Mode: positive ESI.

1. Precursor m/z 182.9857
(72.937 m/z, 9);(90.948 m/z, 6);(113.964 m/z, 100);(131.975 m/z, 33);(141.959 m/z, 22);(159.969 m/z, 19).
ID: Reads as inorganic or metal-containing ion. Elutes at 60 s.

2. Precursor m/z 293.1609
(70.065 m/z, 100) "C4H8N+";(71.069 m/z, 5);(72.081 m/z, 6) "C4H10N+";(112.087 m/z, 45) "C5H10N3+";(120.081 m/z, 5) "C8H10N+";(177.103 m/z, 7) "C10H13N2O+";(293.161 m/z, 24) "C14H21N4O3+ precursor".
ID: Ion formula probably C14H21N4O3+. Elutes at 60 s.

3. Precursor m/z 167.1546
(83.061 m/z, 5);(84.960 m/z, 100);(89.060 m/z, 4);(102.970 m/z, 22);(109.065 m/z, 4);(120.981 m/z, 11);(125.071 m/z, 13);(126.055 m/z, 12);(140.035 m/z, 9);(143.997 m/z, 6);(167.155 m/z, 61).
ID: Ion formula probably C10H19N2+. The call may need more than this one scan. Some main peaks are unassigned, so the spectrum may be mixed. Elutes at 61 s.

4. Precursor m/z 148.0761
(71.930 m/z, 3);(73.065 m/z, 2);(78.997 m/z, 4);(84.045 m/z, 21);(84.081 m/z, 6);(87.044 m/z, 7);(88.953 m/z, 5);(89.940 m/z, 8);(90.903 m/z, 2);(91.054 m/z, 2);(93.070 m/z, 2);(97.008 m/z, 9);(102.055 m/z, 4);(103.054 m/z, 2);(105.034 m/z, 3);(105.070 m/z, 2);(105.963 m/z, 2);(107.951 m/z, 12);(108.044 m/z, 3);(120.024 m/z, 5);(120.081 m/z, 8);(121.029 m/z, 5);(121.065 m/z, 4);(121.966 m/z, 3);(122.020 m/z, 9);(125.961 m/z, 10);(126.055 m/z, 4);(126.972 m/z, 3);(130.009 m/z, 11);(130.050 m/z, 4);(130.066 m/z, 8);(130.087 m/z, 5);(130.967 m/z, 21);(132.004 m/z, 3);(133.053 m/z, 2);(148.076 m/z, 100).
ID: Ion formula probably C9H10NO+. Elutes at 62 s.

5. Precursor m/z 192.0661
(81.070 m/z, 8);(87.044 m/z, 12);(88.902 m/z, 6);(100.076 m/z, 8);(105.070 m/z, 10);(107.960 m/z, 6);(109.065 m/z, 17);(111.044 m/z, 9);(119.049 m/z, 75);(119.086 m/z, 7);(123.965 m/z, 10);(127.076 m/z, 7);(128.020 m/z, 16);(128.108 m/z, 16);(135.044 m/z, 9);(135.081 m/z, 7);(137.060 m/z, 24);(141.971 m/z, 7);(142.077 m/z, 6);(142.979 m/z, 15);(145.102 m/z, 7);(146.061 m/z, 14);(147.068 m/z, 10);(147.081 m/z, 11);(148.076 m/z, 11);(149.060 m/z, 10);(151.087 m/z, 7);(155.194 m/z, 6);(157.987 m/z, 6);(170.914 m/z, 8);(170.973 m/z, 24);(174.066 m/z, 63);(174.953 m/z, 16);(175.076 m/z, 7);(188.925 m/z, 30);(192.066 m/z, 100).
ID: Ion formula probably C10H10NO3+. Possibly formed in the source. Elutes at 62 s.

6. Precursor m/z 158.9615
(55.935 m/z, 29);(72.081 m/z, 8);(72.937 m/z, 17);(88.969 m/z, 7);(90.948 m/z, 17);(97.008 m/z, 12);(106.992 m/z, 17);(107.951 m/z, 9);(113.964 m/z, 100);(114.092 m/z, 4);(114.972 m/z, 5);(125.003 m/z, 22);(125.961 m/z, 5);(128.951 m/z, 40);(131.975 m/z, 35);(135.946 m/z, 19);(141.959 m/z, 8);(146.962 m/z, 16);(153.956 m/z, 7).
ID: Reads as inorganic or metal-containing ion. Elutes at 64 s.

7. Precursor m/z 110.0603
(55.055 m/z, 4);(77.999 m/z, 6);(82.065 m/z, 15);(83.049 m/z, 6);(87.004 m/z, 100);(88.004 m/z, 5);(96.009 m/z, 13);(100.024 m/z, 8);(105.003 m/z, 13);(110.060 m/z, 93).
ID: Composition C6H8NO+; not identified further. This scan alone may not settle the call. Some main peaks are unassigned, so the spectrum may be mixed. Elutes at 64 s.

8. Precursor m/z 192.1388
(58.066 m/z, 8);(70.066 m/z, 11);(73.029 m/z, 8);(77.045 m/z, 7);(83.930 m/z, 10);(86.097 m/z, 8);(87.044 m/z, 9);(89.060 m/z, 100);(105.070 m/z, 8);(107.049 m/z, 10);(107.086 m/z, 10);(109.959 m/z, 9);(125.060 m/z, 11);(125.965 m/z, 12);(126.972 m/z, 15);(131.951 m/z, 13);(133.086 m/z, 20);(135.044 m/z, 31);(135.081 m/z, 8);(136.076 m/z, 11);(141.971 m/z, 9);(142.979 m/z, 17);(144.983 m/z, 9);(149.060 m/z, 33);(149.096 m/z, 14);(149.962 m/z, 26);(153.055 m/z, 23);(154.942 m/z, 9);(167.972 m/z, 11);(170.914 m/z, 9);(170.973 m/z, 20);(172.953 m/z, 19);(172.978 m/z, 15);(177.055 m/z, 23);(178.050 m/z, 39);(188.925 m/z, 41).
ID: Ion formula probably C12H18NO+. This scan alone may not settle the call. Some main peaks are unassigned, so the spectrum may be mixed. Elutes at 65 s.

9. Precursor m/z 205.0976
(81.070 m/z, 6) "C6H9+";(116.053 m/z, 10);(118.065 m/z, 6) "C8H8N+ from *c1c[nH]c2ccccc12";(120.081 m/z, 5) "C8H10N+ (C3H3NO2 lost)";(125.060 m/z, 11) "C7H9O2+ (C4H4N2 lost)";(128.951 m/z, 6);(140.144 m/z, 8);(143.071 m/z, 4);(144.081 m/z, 11) "C10H10N+ (CH3NO2 lost)";(146.060 m/z, 62) "C9H8NO+ (C2H5NO lost)";(146.962 m/z, 5);(147.064 m/z, 7);(159.092 m/z, 7) "C10H11N2+ tryptophan immonium";(163.940 m/z, 6);(181.951 m/z, 5);(188.071 m/z, 100) "C11H10NO2+ (NH3 lost)";(189.075 m/z, 10);(205.098 m/z, 5) "C11H13N2O2+ precursor".
ID: Likely Tryptophan, NC(Cc1c[nH]c2ccccc12)C(=O)O (C11H12N2O2, [M+H]+). Class: Indoles and derivatives. Elutes at 67 s.
Candidates for C11H12N2O2 [M+H]+, with the chance of each: Tryptophan, NC(Cc1c[nH]c2ccccc12)C(=O)O, p=0.80; other, p=0.20

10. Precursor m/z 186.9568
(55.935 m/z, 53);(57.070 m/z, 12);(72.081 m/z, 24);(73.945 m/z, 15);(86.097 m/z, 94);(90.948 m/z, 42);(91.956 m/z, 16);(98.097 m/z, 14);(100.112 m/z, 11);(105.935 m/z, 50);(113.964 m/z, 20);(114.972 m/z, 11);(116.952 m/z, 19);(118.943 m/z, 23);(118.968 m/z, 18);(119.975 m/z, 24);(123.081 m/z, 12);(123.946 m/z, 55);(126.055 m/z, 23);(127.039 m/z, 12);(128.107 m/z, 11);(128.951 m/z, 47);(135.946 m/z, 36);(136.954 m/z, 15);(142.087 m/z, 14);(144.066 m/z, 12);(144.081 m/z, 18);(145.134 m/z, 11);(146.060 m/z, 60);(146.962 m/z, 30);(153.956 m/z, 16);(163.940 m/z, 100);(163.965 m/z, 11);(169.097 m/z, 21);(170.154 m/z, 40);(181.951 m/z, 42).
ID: Reads as inorganic or metal-containing ion. Elutes at 67 s.

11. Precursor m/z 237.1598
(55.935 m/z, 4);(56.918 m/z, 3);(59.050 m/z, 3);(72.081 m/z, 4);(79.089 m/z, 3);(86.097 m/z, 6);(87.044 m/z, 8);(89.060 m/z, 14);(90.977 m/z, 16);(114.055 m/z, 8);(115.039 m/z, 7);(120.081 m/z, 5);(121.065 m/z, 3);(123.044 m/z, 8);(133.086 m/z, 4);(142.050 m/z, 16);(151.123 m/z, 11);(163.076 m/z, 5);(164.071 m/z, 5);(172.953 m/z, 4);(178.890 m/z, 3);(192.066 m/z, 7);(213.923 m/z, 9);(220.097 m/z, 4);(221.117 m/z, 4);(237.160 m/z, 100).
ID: Ion formula probably C13H21N2O2+. This scan alone may not settle the call. Elutes at 69 s.

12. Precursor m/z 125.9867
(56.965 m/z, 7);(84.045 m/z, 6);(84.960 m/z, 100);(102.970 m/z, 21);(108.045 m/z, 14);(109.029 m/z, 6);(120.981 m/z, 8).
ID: Probably not a sample metabolite as such: calcium adduct ion, CaC3H4NO2+. Elutes at 69 s.

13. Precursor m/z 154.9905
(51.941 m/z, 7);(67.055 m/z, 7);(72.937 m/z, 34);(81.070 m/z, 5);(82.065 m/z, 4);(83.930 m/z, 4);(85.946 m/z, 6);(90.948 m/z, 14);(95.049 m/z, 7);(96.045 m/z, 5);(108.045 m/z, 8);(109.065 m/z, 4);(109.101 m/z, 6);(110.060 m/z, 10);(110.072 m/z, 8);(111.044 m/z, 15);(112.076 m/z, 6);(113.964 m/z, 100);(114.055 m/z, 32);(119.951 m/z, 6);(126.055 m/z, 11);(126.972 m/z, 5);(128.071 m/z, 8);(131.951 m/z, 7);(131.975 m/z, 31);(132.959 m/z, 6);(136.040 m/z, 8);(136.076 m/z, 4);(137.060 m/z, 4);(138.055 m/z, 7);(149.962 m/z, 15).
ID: Probably not a sample metabolite as such: iron adduct ion, FeC4H7N2O+. Elutes at 70 s.

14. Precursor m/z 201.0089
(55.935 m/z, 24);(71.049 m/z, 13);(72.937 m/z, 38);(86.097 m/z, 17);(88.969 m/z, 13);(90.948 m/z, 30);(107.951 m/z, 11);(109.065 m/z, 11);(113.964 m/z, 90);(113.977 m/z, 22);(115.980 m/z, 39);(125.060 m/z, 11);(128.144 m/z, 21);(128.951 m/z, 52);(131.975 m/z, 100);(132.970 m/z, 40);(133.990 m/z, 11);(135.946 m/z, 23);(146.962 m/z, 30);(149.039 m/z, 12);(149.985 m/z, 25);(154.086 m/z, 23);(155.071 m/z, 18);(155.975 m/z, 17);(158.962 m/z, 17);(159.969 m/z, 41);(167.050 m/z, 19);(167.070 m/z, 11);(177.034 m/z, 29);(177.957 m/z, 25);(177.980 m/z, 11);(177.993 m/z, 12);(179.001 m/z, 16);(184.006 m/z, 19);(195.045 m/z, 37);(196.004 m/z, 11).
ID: Reads as inorganic or metal-containing ion. Elutes at 70 s.

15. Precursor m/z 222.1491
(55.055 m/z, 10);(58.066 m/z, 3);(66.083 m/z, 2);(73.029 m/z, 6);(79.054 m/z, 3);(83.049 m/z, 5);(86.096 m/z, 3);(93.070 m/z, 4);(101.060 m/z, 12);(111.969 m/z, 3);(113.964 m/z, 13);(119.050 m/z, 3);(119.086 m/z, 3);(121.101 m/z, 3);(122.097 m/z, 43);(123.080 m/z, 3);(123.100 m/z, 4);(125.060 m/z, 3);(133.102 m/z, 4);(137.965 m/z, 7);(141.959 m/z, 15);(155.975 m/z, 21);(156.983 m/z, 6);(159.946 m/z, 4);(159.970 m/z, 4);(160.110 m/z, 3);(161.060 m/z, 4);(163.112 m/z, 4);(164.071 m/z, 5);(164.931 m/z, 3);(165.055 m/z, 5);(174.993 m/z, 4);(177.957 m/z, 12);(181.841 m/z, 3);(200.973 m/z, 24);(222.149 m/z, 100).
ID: Composition C13H20NO2+; not identified further. Elutes at 71 s.

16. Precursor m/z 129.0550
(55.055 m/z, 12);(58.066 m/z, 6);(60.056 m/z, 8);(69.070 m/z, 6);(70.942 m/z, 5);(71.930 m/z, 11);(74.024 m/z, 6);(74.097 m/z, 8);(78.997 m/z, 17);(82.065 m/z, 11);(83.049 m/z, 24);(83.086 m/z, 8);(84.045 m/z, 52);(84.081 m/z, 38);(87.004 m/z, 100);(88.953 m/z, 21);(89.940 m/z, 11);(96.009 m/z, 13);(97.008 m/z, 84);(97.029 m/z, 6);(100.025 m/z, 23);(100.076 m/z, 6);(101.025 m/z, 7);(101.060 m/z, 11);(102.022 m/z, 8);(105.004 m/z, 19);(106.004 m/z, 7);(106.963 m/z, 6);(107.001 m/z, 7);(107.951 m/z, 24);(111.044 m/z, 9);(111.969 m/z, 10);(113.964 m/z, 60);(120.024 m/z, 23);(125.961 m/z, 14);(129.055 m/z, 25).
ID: Neutral losses: CO to 101.060, CH2O2 to 83.049, C2H2O3 to 55.055. Fragments with one fitting formula: 111.044 C6H7O2+, 101.060 C5H9O2+, 97.029 C5H5O2+, 84.045 C4H6NO+, 83.049 C5H7O+, 74.024 C2H4NO2+, 69.070 C5H9+, 55.055 C4H7+. Elutes at 71 s.

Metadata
Organism: Homo sapiens
Mass spectrometer: Q Exactive
Preparation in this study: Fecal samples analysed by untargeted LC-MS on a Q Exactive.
Clinical group: inflammatory bowel disease
Material: feces
Dataset: IBD Stool Samples Metabolomics
MassIVE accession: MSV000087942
